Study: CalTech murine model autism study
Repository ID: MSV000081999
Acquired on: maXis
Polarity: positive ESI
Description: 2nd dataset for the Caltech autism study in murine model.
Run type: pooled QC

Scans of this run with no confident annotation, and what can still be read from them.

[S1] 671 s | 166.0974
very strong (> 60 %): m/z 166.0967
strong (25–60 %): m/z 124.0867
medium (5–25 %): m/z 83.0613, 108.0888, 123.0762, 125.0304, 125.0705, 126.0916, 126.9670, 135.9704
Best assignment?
C8H12N3O+; most likely C8H11N3O as [M+H]+. No structure assigned.
Peaks:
83.0613 C4H7N2+ loss of C4H5NO
124.0867 C6H10N3+ loss of C2H2O
125.0705 C6H9N2O+ loss of C2H3N
126.0916 C7H12NO+ loss of CN2
166.0967 precursor
Structure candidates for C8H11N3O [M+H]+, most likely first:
1-(4,6-dimethyl-1,3,5-triazin-2-yl)propan-2-one, CC(=O)Cc1nc(C)nc(C)n1 0.08
CC(=O)Nc1cc(C)cc(N)n1 (in silico) 0.05
something else 0.87

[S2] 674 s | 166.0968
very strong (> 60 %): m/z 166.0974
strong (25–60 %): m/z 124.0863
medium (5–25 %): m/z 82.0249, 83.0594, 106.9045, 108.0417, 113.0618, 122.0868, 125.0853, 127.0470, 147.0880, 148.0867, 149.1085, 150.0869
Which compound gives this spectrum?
Ion formula C8H12N3O+; adduct and structure open. A better scan would help confirm this.

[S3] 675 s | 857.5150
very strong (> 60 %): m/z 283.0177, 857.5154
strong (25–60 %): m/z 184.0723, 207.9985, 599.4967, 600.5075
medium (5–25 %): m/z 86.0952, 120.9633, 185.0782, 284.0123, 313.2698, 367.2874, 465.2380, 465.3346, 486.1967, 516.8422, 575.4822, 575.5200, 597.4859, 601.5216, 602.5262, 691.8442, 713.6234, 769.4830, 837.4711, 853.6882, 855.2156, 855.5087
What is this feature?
Small ions: 86.0952 C5H12N+.

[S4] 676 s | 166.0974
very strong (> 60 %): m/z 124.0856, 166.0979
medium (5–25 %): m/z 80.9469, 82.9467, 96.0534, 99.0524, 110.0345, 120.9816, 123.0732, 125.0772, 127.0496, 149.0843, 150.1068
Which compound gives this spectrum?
Best ion formula, uncertain: C8H12N3O+. A better scan would help confirm this.
Peaks:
110.0345 C4H4N3O+ loss of C4H8
124.0856 C6H10N3+ loss of C2H2O
166.0979 precursor
Structure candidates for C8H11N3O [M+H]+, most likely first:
N-(4,6-dimethylpyrimidin-2-yl)acetamide, CC(=O)Nc1nc(C)cc(C)n1 0.22
N-(2,4-diaminophenyl)acetamide, CC(=O)Nc1ccc(N)cc1N 0.03
something else 0.75

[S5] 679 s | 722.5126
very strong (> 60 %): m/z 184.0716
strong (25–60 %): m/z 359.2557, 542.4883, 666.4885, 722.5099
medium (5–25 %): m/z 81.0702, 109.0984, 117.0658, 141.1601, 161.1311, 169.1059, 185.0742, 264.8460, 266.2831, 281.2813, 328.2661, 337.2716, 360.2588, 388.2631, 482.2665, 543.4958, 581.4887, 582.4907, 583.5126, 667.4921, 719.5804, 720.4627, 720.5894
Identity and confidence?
Best ion formula, uncertain: C41H73NO7P+. Likely class: Glycerophospholipids.
Peaks:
81.0702 C6H9+
161.1311 C12H17+
184.0716 C5H15NO4P+
266.2831 C18H36N+
281.2813 C19H37O+
337.2716 C21H37O3+
359.2557 C23H35O3+
482.2665 C25H41NO6P+
666.4885 C38H69NO6P+ loss of C3H4O
722.5099 precursor

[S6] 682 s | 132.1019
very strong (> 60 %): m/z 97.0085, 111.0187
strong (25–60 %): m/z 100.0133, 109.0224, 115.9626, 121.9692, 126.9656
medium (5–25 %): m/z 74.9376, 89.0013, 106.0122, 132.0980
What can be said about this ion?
Best ion formula, uncertain: C6H14NO2+. Some main peaks are unassigned, so the spectrum may be mixed.

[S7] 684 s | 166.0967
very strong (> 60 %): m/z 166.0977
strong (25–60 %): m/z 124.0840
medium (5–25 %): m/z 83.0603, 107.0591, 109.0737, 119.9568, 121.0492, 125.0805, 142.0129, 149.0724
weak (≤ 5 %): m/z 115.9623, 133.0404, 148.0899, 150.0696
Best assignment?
Best ion formula, uncertain: C8H12N3O+. A better scan would help confirm this.

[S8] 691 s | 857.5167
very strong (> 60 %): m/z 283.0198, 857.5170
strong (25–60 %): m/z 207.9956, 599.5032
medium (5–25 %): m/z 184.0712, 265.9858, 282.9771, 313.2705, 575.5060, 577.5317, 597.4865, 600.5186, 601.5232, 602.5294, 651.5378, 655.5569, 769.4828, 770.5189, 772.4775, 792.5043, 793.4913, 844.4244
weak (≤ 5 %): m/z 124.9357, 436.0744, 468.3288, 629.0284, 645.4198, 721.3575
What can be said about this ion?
Probably PI 34:2, C43H79O13P, as [M+Na]+.
Peaks:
313.2705 C19H37O3+
575.5060 C37H67O4+
651.5378 C36H75O9+
793.4913 C42H75NaO10P+ loss of CH2O2 + H2O
857.5170 precursor

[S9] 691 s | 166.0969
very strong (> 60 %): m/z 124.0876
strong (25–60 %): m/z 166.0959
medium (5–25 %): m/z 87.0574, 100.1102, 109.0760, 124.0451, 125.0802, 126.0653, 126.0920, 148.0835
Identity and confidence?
Best ion formula, uncertain: C8H12N3O+.
Peaks:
109.0760 C6H9N2+ loss of C2H3NO
124.0876 C6H10N3+ loss of C2H2O
126.0653 C5H8N3O+ loss of C3H4
166.0959 precursor

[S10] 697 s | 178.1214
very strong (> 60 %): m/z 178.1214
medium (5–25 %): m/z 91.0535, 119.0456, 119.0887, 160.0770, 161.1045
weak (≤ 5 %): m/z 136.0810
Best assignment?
Ion formula C11H16NO+; adduct and structure open. A better scan would help confirm this.

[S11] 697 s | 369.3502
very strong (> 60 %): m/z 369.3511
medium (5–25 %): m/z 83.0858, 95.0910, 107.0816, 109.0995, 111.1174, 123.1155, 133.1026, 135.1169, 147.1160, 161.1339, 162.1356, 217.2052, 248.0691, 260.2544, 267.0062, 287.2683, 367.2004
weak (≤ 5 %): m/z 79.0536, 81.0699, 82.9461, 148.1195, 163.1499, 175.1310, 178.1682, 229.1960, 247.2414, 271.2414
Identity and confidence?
Best ion formula, uncertain: C27H45+.

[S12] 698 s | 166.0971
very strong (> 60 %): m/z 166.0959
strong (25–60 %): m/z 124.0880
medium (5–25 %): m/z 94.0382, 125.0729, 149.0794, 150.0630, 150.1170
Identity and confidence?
Best ion formula, uncertain: C8H12N3O+. A better scan would help confirm this.

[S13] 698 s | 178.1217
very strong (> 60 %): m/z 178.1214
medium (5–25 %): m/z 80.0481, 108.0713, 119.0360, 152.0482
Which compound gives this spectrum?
Best ion formula, uncertain: C11H16NO+. A better scan would help confirm this.

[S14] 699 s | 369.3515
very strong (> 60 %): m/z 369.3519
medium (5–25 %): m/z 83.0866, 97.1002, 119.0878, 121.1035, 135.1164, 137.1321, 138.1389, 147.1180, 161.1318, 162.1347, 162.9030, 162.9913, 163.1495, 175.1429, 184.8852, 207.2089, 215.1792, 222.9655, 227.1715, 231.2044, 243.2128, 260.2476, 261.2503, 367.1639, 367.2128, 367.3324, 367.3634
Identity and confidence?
Best ion formula, uncertain: C27H45+.

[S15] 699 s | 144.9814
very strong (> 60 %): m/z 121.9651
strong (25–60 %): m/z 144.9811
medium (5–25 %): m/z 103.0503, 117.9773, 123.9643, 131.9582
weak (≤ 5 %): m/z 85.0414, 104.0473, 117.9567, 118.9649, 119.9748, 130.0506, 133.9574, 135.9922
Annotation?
Likely inorganic or metal-containing ion.
